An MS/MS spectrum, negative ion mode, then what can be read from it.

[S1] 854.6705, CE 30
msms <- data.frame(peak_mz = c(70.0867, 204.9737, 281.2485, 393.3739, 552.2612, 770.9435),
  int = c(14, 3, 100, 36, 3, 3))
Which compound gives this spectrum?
Best ion formula, uncertain: C49H93NO8P-. Class: Glycerophospholipids. (p = 0.78). It comes off at 1591 s.
Peak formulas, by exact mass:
393.3739 = C26H49O2-
281.2485 = C18H33O2-

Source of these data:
Source: Homo sapiens
Mass spectrometer: Thermo Q Exactive Orbitrap
Material: pancreatic cancer cells
Strain: MiaPaCa-2
Extract: methanol/MTBE/water lipid extraction (upper MTBE phase)
Sample: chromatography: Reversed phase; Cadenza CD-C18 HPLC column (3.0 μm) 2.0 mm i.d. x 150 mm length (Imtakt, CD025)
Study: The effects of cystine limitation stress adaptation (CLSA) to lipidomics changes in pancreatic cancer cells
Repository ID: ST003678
